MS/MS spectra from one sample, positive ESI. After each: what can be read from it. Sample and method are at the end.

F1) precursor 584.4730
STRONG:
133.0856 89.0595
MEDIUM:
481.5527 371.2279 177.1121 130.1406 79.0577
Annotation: [M+NH4]+ of C30H62O9; a weak lead is CCCCCCCCCCCCCCOCCOCCOCCOCCOCCOCCOCCOCCO or something close to it. Observed at 1559 s. Energy setting: 30.
Peaks:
  m/z 371.2279 C16H35O9+
  m/z 177.1121 C8H17O4+
  m/z 133.0856 C6H13O3+
  m/z 89.0595 C4H9O2+
Candidates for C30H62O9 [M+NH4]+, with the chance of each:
  CCCCCCCCCCCCCCOCCOCCOCCOCCOCCOCCOCCOCCO, p=0.59
  not listed, p=0.41

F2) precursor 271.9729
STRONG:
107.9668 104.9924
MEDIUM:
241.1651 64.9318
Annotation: Probably not a sample metabolite as such: salt cluster ion, C4H6NO7Na4+. Observed at 1559 s. Energy setting: 30.

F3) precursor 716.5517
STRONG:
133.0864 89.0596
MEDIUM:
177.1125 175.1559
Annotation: Tentative composition C36H78NO12+. Likely class: Organooxygen compounds. Observed at 1559 s. Energy setting: 30.
Peaks:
  m/z 177.1125 C8H17O4+
  m/z 133.0864 C6H13O3+
  m/z 89.0596 C4H9O2+

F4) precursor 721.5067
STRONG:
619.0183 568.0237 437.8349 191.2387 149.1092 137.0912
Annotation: Tentative composition C36H74NaO12+. This ion alone may not settle the call. Much of the strong signal is not assigned to this ion. Observed at 1559 s. Energy setting: 30.

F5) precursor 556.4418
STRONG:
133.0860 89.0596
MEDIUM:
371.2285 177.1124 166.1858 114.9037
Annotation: [M+NH4]+ of C28H58O9; probably Octaethylene glycol monododecyl ether, CCCCCCCCCCCCOCCOCCOCCOCCOCCOCCOCCOCCO or a near isomer. Likely class: Organooxygen compounds. Observed at 1560 s. Energy setting: 30.
Peaks:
  m/z 177.1124 C8H17O4+
  m/z 133.0860 C6H13O3+
  m/z 89.0596 C4H9O2+
Candidates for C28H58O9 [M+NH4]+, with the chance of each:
  Octaethylene glycol monododecyl ether, CCCCCCCCCCCCOCCOCCOCCOCCOCCOCCOCCOCCO, p=0.75
  not listed, p=0.25

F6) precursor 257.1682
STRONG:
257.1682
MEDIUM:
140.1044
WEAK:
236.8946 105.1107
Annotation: Tentative composition C13H25N2OS+. A better scan would help confirm this. Observed at 1560 s. Energy setting: 30.

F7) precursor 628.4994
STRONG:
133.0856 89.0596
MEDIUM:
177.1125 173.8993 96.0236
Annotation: [M+NH4]+ of C32H66O10; a weak lead is CCCCCCCCCCCCCCOCCOCCOCCOCCOCCOCCOCCOCCOCCO or something close to it. Likely class: Organooxygen compounds. Observed at 1560 s. Energy setting: 30.
Peaks:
  m/z 177.1125 C8H17O4+
  m/z 133.0856 C6H13O3+
  m/z 89.0596 C4H9O2+
Candidates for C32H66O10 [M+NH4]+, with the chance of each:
  CCCCCCCCCCCCCCOCCOCCOCCOCCOCCOCCOCCOCCOCCO, p=0.65
  not listed, p=0.35

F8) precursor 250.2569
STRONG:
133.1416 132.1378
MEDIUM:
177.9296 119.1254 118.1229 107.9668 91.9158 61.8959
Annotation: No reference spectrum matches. Formula: undetermined. The spectrum may be mixed. Observed at 1560 s. Energy setting: 30.

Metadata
Organism: Caenorhabditis elegans
MS platform: Thermo Orbitrap ID-X Tribrid
Method: positive mode lipidomics, C18
Material: whole worms (day 1 adults)
Time: day 1 adult
Medium: NGM plates with OP50, 51 mM NaCl
Genotype: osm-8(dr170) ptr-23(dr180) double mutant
Sample metadata: sample source: C.Elegans tissue
Title: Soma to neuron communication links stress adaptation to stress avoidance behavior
